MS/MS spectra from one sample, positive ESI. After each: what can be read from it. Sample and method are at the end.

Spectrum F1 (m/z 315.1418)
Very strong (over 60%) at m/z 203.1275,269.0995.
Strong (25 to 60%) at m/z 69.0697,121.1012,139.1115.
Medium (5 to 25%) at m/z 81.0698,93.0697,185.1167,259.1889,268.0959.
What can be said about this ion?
Composition C18H20NO4+; not identified further. Class: Coumarins and derivatives. What was isolated is the M+1 isotope of that ion. Eluted at 388 s.

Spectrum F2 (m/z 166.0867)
Very strong (over 60%) at m/z 120.0809 [C8H10N+ phenylalanine immonium].
Strong (25 to 60%) at m/z 124.0872.
Medium (5 to 25%) at m/z 103.0543 [C8H7+ loss of CH5NO2],125.0824.
Weak (up to 5%) at m/z 83.0605.
Identity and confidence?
[M+H]+ of C9H11NO2, probably Phenylalanine, NC(Cc1ccccc1)C(=O)O. Class: Carboxylic acids and derivatives. Eluted at 551 s.
Possible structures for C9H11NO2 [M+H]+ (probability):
Phenylalanine, NC(Cc1ccccc1)C(=O)O 0.90
not listed 0.10

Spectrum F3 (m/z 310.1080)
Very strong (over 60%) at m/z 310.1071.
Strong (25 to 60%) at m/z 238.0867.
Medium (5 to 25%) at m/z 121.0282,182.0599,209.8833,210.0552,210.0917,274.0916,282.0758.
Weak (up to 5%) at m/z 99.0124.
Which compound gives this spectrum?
Formula candidates: C18H16NO4+ (score 0.55, explains 75%). Under C18H16NO4+: fragments: 282.0758 C16H12NO4+, 238.0867 C15H12NO2+, 210.0917 C14H12NO+, 210.0552 C13H8NO2+, 182.0599 C12H8NO+, 121.0282 C7H5O2+. Losses from the precursor: C2H4 to 282.0758. Eluted at 386 s.

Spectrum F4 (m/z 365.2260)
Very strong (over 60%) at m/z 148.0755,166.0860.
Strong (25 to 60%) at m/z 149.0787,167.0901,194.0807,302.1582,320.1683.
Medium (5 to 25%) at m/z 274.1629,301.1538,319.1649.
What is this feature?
Losses from the precursor: C2H7N to 320.1683, C3H9NO2 to 274.1629. Eluted at 281 s.

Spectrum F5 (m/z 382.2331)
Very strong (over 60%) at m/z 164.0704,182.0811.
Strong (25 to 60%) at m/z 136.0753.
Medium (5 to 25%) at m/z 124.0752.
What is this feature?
Formula candidates: C19H32N3O5+ (score 0.81, explains 74%). The first would be C19H31N3O5 as [M+H]+. Under C19H32N3O5+: assigned ions: 182.0811 C9H12NO3+, 164.0704 C9H10NO2+, 136.0753 C8H10NO+, 124.0752 C7H10NO+. Eluted at 267 s.

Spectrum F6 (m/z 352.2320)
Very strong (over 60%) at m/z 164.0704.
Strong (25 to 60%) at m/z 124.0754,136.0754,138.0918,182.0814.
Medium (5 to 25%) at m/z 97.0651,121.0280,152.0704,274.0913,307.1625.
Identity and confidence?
Fragments with one fitting formula: 152.0704 C8H10NO2+, 136.0754 C8H10NO+, 124.0754 C7H10NO+, 97.0651 C6H9O+. Commonly read as 136.0754 (tyrosine immonium), though other structures fit. Eluted at 259 s.

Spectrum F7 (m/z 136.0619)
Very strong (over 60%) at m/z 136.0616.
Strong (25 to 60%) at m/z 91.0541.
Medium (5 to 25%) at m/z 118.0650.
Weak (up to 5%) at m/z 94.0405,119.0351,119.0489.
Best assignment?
Composition C5H6N5+; not identified further. Eluted at 201 s.

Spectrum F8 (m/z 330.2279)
Very strong (over 60%) at m/z 72.0807 [C4H10N+],116.1069 [C6H14NO+].
Strong (25 to 60%) at m/z 171.1490.
Medium (5 to 25%) at m/z 76.0754 [C3H10NO+],81.0698 [C6H9+],84.0806 [C5H10N+],86.0963 [C5H12N+],123.1166 [C9H15+],199.1434,330.2254 [precursor].
Identity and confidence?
C17H32NO5+; most likely C17H31NO5 as [M+H]+. No structure assigned. Class: Fatty Acyls. A better scan would help confirm this. Eluted at 235 s.
Possible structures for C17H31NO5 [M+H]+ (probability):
COCCN1C(C)(C)CC(OC(=O)CCCC(=O)O)CC1(C)C (in silico) 0.07
COCCN1C(C)(C)CC(OC(=O)CCC(=O)OC)CC1(C)C (in silico) 0.05
not listed 0.88

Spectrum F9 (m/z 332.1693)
Very strong (over 60%) at m/z 86.0963 [C5H12N+].
Strong (25 to 60%) at m/z 72.0807 [C4H10N+],121.1010 [C9H13+],139.1112 [C9H15O+ loss of C6H11NO6],185.1648,203.1274 [C10H19O4+ loss of C5H7NO3].
Medium (5 to 25%) at m/z 81.0698 [C6H9+],93.0696 [C7H9+],213.1592,259.1900.
Annotation?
Best ion formula, uncertain: C15H26NO7+. Eluted at 179 s.

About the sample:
Sample origin: Mus musculus
Acquired on: Q Exactive
Project: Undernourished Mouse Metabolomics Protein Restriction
